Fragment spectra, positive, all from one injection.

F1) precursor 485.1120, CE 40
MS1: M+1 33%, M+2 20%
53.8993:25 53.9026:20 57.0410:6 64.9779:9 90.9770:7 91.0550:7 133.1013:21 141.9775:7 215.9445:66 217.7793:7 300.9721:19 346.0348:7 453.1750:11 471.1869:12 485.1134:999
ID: By mass alone: 133.1013 C10H13+, 91.0550 C7H7+. No confident formula. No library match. tR 8.8 min.

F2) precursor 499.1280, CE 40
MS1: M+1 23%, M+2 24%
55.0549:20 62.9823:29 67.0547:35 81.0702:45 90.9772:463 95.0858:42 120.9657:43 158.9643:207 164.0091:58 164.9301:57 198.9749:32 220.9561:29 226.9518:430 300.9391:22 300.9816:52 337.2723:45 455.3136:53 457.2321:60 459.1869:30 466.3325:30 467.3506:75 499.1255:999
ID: By mass alone: 95.0858 C7H11+, 81.0702 C6H9+, 67.0547 C5H7+. No confident formula. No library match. tR 8.8 min.

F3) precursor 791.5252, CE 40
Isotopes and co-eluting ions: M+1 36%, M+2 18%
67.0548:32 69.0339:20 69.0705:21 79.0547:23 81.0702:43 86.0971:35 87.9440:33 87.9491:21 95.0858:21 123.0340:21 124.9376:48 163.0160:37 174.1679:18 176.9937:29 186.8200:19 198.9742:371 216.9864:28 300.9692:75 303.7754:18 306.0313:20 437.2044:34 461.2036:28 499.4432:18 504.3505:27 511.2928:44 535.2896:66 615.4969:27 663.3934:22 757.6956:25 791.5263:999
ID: By mass alone: 95.0858 C7H11+, 86.0971 C5H12N+, 81.0702 C6H9+, 79.0547 C6H7+, 69.0705 C5H9+, 69.0339 C4H5O+, 67.0548 C5H7+. No confident formula. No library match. tR 8.8 min.

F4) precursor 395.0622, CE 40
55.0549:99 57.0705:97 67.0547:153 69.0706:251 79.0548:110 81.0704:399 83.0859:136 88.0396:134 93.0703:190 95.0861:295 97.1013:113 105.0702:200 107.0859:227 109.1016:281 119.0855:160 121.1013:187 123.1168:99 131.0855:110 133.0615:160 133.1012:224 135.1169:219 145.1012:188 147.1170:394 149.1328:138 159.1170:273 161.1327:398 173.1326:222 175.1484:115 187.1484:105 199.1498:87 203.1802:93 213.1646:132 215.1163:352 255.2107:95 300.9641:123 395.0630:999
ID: By mass alone: 173.1326 C13H17+, 161.1327 C12H17+, 159.1170 C12H15+, 149.1328 C11H17+, 147.1170 C11H15+, 145.1012 C11H13+, 135.1169 C10H15+, 133.1012 C10H13+, 131.0855 C10H11+, 123.1168 C9H15+, 121.1013 C9H13+, 119.0855 C9H11+, 109.1016 C8H13+, 107.0859 C8H11+, 105.0702 C8H9+, 97.1013 C7H13+, 95.0861 C7H11+, 93.0703 C7H9+, 88.0396 C3H6NO2+, 83.0859 C6H11+, 81.0704 C6H9+, 79.0548 C6H7+, 69.0706 C5H9+, 67.0547 C5H7+, 57.0705 C4H9+, 55.0549 C4H7+. No confident formula. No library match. The spectrum may be mixed. tR 8.8 min.

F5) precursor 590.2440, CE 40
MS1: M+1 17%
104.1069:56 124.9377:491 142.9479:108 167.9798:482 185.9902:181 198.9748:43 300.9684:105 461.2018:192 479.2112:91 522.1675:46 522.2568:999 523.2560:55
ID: Precursor loses C5H7NO3 to 461.2018. By mass alone: 104.1069 C5H14NO+. No confident formula. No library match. tR 8.8 min.

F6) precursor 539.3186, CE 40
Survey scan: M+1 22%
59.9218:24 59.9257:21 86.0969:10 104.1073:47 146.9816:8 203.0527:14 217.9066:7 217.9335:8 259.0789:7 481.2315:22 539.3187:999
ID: By mass alone: 104.1073 C5H14NO+, 86.0969 C5H12N+. Commonly read as 104.1073 (choline), 86.0969 (leucine or isoleucine immonium), though other structures fit. No confident formula. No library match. tR 8.8 min.

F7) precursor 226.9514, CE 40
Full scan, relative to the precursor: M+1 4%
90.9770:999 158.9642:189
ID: Probably not a sample metabolite as such: salt cluster ion, C3HO4F3Na3+. tR 8.8 min.

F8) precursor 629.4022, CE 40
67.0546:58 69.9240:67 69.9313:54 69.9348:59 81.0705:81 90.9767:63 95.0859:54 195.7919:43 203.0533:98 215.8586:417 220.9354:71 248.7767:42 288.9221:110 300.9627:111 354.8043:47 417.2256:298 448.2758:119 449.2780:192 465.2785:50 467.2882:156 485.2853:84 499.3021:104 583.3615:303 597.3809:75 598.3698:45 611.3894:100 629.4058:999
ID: Precursor loses C2H6O to 583.3615. By mass alone: 95.0859 C7H11+, 81.0705 C6H9+, 67.0546 C5H7+. No confident formula. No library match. The spectrum may be mixed. tR 8.8 min.

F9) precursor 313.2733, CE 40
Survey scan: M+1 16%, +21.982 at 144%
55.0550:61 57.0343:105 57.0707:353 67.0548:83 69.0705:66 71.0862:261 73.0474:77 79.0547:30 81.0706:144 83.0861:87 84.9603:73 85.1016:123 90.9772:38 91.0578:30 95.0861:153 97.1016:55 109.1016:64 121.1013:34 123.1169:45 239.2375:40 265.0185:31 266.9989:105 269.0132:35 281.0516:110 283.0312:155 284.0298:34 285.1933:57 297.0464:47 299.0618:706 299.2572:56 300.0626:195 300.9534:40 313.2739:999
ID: By mass alone: 123.1169 C9H15+, 109.1016 C8H13+, 97.1016 C7H13+, 95.0861 C7H11+, 85.1016 C6H13+, 83.0861 C6H11+, 81.0706 C6H9+, 71.0862 C5H11+, 69.0705 C5H9+, 67.0548 C5H7+, 57.0707 C4H9+, 57.0343 C3H5O+, 55.0550 C4H7+. No confident formula. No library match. tR 8.8 min.

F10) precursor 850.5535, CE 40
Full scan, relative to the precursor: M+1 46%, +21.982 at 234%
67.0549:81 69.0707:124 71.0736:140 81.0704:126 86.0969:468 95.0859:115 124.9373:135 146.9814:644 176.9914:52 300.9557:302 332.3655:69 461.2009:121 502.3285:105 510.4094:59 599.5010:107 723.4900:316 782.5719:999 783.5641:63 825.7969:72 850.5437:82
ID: By mass alone: 95.0859 C7H11+, 86.0969 C5H12N+, 81.0704 C6H9+, 69.0707 C5H9+, 67.0549 C5H7+. Commonly read as 86.0969 (leucine or isoleucine immonium), though other structures fit. No confident formula. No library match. tR 8.8 min.

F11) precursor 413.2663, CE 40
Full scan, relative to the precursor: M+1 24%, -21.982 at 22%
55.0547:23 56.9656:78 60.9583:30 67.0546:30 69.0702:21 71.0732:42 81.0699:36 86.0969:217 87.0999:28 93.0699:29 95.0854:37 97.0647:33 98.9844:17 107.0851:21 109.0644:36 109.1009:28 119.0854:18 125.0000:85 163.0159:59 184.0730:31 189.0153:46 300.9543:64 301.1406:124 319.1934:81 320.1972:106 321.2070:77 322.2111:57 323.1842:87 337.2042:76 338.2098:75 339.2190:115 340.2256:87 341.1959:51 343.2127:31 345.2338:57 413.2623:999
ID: By mass alone: 119.0854 C9H11+, 109.1009 C8H13+, 107.0851 C8H11+, 95.0854 C7H11+, 93.0699 C7H9+, 86.0969 C5H12N+, 81.0699 C6H9+, 69.0702 C5H9+, 67.0546 C5H7+, 55.0547 C4H7+. No confident formula. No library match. tR 8.8 min.

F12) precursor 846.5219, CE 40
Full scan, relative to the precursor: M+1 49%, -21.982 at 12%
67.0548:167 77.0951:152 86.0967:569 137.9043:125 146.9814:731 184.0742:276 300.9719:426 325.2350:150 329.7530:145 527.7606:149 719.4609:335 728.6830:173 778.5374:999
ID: By mass alone: 86.0967 C5H12N+, 67.0548 C5H7+. No confident formula. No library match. tR 8.8 min.

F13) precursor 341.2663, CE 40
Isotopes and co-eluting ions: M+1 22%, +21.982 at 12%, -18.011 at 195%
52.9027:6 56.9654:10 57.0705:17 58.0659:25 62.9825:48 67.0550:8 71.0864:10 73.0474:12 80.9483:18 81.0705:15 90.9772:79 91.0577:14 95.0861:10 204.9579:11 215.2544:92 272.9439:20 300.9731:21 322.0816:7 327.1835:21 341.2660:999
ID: By mass alone: 95.0861 C7H11+, 81.0705 C6H9+, 71.0864 C5H11+, 67.0550 C5H7+, 58.0659 C3H8N+, 57.0705 C4H9+. No confident formula. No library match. tR 8.8 min.

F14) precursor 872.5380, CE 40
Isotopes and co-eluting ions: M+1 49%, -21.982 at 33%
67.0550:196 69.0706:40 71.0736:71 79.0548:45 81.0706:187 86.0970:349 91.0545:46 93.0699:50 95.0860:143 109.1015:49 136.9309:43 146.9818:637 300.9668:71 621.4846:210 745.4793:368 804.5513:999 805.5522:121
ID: By mass alone: 95.0860 C7H11+, 93.0699 C7H9+, 86.0970 C5H12N+, 81.0706 C6H9+, 67.0550 C5H7+. Commonly read as 86.0970 (leucine or isoleucine immonium), though other structures fit. No confident formula. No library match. tR 8.8 min.

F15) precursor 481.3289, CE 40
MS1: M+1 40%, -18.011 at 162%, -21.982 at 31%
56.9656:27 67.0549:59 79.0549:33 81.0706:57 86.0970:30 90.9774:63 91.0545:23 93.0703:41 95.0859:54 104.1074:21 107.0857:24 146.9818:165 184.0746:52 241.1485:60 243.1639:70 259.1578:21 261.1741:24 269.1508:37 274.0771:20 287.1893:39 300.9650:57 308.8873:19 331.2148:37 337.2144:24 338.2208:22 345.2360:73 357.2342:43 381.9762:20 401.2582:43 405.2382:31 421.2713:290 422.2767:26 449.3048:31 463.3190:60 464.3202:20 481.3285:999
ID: Precursor loses H2O to 463.3190, CH4O to 449.3048. By mass alone: 107.0857 C8H11+, 104.1074 C5H14NO+, 95.0859 C7H11+, 93.0703 C7H9+, 91.0545 C7H7+, 86.0970 C5H12N+, 81.0706 C6H9+, 79.0549 C6H7+, 67.0549 C5H7+. No confident formula. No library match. tR 8.8 min.

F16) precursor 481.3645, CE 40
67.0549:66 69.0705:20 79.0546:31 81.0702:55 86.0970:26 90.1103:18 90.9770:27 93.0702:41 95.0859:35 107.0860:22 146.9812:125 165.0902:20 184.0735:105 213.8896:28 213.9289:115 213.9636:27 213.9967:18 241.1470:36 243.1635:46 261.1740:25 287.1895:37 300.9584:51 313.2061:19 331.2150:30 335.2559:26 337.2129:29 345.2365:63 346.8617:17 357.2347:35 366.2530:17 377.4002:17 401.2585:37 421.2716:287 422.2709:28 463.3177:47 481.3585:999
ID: By mass alone: 107.0860 C8H11+, 95.0859 C7H11+, 93.0702 C7H9+, 86.0970 C5H12N+, 81.0702 C6H9+, 79.0546 C6H7+, 69.0705 C5H9+, 67.0549 C5H7+. No confident formula. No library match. The spectrum may be mixed. tR 8.8 min.

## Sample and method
Organism or sample type: Triticum aestivum
MS platform: Thermo Q Exactive HF-X Orbitrap
This injection: strain: Zhengmai 7698; extract: 80% methanol; material: grain; method: positive polarity, C18; cultivar: ZM7698; chromatography: Reversed phase; Thermo Hypersil GOLD C18 (100 x 2.1mm, 1.9um)
Title: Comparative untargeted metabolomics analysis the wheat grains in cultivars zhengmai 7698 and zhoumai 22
